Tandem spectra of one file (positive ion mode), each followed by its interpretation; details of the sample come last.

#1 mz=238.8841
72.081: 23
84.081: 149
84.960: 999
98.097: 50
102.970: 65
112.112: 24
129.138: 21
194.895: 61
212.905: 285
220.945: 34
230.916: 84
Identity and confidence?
Reads as inorganic or metal-containing ion. Retention time: 30 s. Collision energy 32.

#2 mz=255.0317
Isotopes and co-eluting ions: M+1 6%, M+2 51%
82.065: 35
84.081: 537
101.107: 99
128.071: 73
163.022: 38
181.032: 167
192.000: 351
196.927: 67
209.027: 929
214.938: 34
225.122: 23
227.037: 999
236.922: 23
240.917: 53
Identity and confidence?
Mass differences fit CO to 227.037, CH2O2 to 209.027, C2H2O3 to 181.032. Retention time: 32 s. Collision energy 32.

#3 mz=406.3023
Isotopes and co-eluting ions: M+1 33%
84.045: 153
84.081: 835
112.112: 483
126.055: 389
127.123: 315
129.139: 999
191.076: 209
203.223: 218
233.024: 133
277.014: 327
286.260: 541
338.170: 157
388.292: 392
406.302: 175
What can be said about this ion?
Assigned ions: 286.260 C14H32N5O+, 129.139 C7H17N2+, 112.112 C7H14N+, 84.081 C5H10N+. Likely formula C18H39N5O5 ([M+H]+, ion C18H40N5O5+). Retention time: 32 s. Collision energy 32.
Chance of each structure for C18H39N5O5 [M+H]+: CC(=O)NC1C(NCCCNCCCCNCCCN)OC(CO)C(O)C1O (in silico), p=0.11; NCCCNCCCCNCCCNC(=O)CC1OC(CO)C(O)C(O)C1N (in silico), p=0.05; something else, p=0.84

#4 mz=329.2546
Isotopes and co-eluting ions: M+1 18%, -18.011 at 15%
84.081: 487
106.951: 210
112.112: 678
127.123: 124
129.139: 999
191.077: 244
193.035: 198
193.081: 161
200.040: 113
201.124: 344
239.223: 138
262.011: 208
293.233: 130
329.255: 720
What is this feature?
Peaks explained: 201.124 C9H17N2O3+, 129.139 C7H17N2+, 112.112 C7H14N+, 84.081 C5H10N+. Tentative composition C16H33N4O3+. Retention time: 32 s. Collision energy 32.

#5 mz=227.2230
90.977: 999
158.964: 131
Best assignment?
Ion formula C12H27N4+; adduct and structure open. A better scan would help confirm this. Much of the strong signal is not assigned to this ion. The spectrum may be mixed. Retention time: 32 s. Collision energy 32.

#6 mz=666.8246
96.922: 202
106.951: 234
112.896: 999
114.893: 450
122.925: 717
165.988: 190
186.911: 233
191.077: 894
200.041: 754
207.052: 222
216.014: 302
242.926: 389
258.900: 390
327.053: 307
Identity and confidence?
Reads as inorganic or metal-containing ion. The spectrum may be mixed. Retention time: 35 s. Collision energy 32.

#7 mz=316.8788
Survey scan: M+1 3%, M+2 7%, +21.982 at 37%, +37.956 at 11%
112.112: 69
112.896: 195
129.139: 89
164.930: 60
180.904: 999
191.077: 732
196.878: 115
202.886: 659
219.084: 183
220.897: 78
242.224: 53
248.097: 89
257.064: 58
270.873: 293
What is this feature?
Reads as inorganic or metal-containing ion. Retention time: 36 s. Collision energy 32.

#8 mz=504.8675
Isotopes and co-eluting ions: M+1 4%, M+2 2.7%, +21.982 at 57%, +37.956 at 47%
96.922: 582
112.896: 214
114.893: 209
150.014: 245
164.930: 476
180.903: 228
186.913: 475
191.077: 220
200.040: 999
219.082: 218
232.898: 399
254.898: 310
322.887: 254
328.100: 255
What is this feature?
Reads as inorganic or metal-containing ion. A better scan would help confirm this. Retention time: 36 s. Collision energy 32.

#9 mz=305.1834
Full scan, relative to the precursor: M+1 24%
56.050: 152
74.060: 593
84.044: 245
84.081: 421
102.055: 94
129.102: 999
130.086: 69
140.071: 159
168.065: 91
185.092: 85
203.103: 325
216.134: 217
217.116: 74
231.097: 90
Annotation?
Low-mass fragments fit 140.071 C7H10NO2+, 130.086 C6H12NO2+, 129.102 C6H13N2O+, 102.055 C4H8NO2+, 84.081 C5H10N+, 84.044 C4H6NO+, 74.060 C3H8NO+, 56.050 C3H6N+. Possible markers: 84.081 (lysine or pipecolate immonium), 84.044 (glutamate or glutamine fragment). Retention time: 38 s. Collision energy 32.

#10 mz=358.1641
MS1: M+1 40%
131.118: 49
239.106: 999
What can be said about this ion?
Unknown. Retention time: 38 s. Collision energy 32.

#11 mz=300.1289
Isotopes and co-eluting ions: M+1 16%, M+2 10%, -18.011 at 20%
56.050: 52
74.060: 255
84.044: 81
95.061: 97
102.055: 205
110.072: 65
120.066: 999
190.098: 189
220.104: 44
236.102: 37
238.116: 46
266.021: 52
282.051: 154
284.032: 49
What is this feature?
Tentative composition C10H22NO9+. Another ion of the same compound would help confirm this. Retention time: 40 s. Collision energy 32.

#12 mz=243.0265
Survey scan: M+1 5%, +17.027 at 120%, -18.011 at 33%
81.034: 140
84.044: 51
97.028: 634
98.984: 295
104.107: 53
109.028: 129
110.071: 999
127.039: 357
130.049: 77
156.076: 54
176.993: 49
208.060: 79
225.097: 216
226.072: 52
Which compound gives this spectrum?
Ion formula C8H12KO6+; adduct and structure open. Another ion of the same compound would help confirm this. Retention time: 41 s. Collision energy 32.

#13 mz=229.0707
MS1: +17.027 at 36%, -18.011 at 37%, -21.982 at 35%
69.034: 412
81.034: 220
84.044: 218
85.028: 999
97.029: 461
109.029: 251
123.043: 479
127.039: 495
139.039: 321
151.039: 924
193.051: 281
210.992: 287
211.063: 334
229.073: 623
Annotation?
Mass differences fit 2 H2O to 193.051, C5H8O4 to 97.029. Low-mass fragments fit 139.039 C7H7O3+, 109.029 C6H5O2+, 97.029 C5H5O2+, 85.028 C4H5O2+, 84.044 C4H6NO+, 81.034 C5H5O+, 69.034 C4H5O+. Possible markers: 84.044 (glutamate or glutamine fragment). Retention time: 42 s. Collision energy 32.

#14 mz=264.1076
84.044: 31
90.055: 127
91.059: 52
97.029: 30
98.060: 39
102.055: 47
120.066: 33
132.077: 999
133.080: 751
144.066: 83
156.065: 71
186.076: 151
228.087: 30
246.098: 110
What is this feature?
Ion formula C10H18NO7+; adduct and structure open. Another ion of the same compound would help confirm this. The spectrum may be mixed. Retention time: 42 s. Collision energy 32.

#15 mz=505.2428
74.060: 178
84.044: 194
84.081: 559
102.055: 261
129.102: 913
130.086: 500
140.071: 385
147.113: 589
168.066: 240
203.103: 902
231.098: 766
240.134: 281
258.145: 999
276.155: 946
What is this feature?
Low-mass fragments fit 168.066 C8H10NO3+, 147.113 C6H15N2O2+, 140.071 C7H10NO2+, 130.086 C6H12NO2+, 129.102 C6H13N2O+, 102.055 C4H8NO2+, 84.081 C5H10N+, 84.044 C4H6NO+. Possible markers: 84.081 (lysine or pipecolate immonium), 84.044 (glutamate or glutamine fragment). Retention time: 43 s. Collision energy 32.

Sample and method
Organism: Homo sapiens
Acquired on: Thermo Q Exactive HF-X Orbitrap
Study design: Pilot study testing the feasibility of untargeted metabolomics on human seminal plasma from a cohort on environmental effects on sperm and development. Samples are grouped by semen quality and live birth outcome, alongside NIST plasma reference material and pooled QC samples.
Material: seminal plasma
Birth outcome: Not-live birth
Clinical group: low semen quality
This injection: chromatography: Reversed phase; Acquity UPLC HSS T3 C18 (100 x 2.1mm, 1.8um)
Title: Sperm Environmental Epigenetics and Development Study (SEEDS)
